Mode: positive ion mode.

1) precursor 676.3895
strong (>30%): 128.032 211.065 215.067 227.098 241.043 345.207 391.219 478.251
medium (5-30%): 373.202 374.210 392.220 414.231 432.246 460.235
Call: [M+Na]+ of C32H55N5O9; a weak lead is Stephensiolide E, CCCCCCC=CCCCC(=O)NC1C(=O)NC(CO)C(=O)NC(CO)C(=O)NC(C(C)C)C(=O)NC(C(C)C)C(=O)OC1C or something close to it. Another ion of the same compound would help confirm this. Retention 2.3 min.
Assigned peaks: m/z 211.065 C4H11N4O6+; m/z 128.032 C3H7NNaO3+

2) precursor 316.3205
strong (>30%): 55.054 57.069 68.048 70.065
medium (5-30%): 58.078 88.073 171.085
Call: [M+H]+ of C19H41NO2; a weak lead is 2-[2-hydroxyethyl(pentadecyl)amino]ethanol, CCCCCCCCCCCCCCCN(CCO)CCO or something close to it. Likely class: Organonitrogen compounds. Retention 2.3 min.
Assigned peaks: m/z 70.065 C4H8N+; m/z 68.048 C4H6N+; m/z 57.069 C4H9+; m/z 55.054 C4H7+
Candidates for C19H41NO2 [M+H]+, with the chance of each: 2-[2-hydroxyethyl(pentadecyl)amino]ethanol, CCCCCCCCCCCCCCCN(CCO)CCO: 0.55; something else: 0.45

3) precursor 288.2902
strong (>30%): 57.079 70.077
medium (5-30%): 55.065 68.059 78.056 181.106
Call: Best ion formula, uncertain: C17H38NO2+. A better scan would help confirm this. Some main peaks are unassigned, so the spectrum may be mixed. Retention 2.1 min.

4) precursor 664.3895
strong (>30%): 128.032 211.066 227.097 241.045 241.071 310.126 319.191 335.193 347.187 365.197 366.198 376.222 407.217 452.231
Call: Best ion formula, uncertain: C31H55N5NaO9+. Another ion of the same compound would help confirm this. Retention 2.2 min.
Assigned peaks: m/z 227.097 C5H15N4O6+; m/z 128.032 C3H7NNaO3+

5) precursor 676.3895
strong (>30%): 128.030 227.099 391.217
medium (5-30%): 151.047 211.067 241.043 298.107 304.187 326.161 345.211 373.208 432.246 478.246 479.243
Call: [M+Na]+ of C32H55N5O9; a weak lead is Stephensiolide E, CCCCCCC=CCCCC(=O)NC1C(=O)NC(CO)C(=O)NC(CO)C(=O)NC(C(C)C)C(=O)NC(C(C)C)C(=O)OC1C or something close to it. Another ion of the same compound would help confirm this. Retention 2.3 min.

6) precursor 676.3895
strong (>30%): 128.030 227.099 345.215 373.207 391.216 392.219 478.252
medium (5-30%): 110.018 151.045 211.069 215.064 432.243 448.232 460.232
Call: Likely formula C32H55N5O9 ([M+Na]+, ion C32H55N5NaO9+). Another ion of the same compound would help confirm this. Retention 2.3 min.

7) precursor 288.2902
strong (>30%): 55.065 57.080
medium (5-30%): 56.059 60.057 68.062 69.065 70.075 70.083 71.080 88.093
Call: Best ion formula, uncertain: C17H38NO2+. A better scan would help confirm this. Some main peaks are unassigned, so the spectrum may be mixed. Retention 2.1 min.

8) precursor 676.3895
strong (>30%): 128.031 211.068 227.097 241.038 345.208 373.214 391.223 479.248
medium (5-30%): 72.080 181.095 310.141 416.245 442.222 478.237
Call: Likely formula C32H55N5O9 ([M+Na]+, ion C32H55N5NaO9+). Another ion of the same compound would help confirm this. Retention 2.3 min.
Assigned peaks: m/z 478.237 C23H37NNaO8+ (loss of C9H18N4O); m/z 227.097 C5H15N4O6+; m/z 181.095 C7H14N2NaO2+; m/z 128.031 C3H7NNaO3+; m/z 72.080 C4H10N+

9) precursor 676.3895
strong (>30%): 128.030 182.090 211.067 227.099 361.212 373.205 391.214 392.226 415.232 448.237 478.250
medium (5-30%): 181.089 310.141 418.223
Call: Likely formula C32H55N5O9 ([M+Na]+, ion C32H55N5NaO9+). Another ion of the same compound would help confirm this. Retention 2.3 min.

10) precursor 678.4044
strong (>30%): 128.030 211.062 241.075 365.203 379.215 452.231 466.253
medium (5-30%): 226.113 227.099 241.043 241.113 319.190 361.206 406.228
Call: Likely formula C32H57N5O9 ([M+Na]+, ion C32H57N5NaO9+). Another ion of the same compound would help confirm this. Retention 2.3 min.
Assigned peaks: m/z 226.113 C5H16N5O5+; m/z 128.030 C3H7NNaO3+

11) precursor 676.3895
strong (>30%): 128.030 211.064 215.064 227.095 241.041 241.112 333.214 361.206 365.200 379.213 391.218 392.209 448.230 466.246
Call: Best ion formula, uncertain: C32H55N5NaO9+. Another ion of the same compound would help confirm this. Retention 2.3 min.
Assigned peaks: m/z 241.112 C6H17N4O6+

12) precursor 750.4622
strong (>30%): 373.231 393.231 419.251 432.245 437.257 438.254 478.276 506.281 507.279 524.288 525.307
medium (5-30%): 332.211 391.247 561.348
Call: No formula scored well. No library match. Retention 2.3 min.

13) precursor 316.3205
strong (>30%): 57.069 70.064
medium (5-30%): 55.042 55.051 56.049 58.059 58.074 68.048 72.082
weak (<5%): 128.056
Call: [M+H]+ of C19H41NO2; a weak lead is 2-[2-hydroxyethyl(pentadecyl)amino]ethanol, CCCCCCCCCCCCCCCN(CCO)CCO or something close to it. Likely class: Organonitrogen compounds. Retention 2.3 min.
Assigned peaks: m/z 72.082 C4H10N+; m/z 70.064 C4H8N+; m/z 68.048 C4H6N+; m/z 57.069 C4H9+; m/z 56.049 C3H6N+
Candidates for C19H41NO2 [M+H]+, with the chance of each: 2-[2-hydroxyethyl(pentadecyl)amino]ethanol, CCCCCCCCCCCCCCCN(CCO)CCO: 0.55; something else: 0.45

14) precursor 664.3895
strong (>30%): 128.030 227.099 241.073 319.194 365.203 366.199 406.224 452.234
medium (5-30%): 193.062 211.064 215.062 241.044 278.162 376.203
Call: Best ion formula, uncertain: C31H55N5NaO9+. Another ion of the same compound would help confirm this. Retention 2.3 min.

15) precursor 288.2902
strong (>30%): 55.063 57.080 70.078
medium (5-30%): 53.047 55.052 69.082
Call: Composition C17H38NO2+; not identified further. A better scan would help confirm this. Retention 2.1 min.

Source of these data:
Sample origin: Antarctic bacteria
Instrument: Agilent QTOF
Study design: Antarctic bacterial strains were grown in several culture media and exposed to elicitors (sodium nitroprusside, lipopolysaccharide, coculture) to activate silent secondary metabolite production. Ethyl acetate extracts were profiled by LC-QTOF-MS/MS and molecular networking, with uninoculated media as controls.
Treatment: lipopolysaccharide (LPS)
Medium: CGA
Study: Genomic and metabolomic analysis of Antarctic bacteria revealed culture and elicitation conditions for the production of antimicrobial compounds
Tags: Metabolome, Antarctic, Bacteria
MassIVE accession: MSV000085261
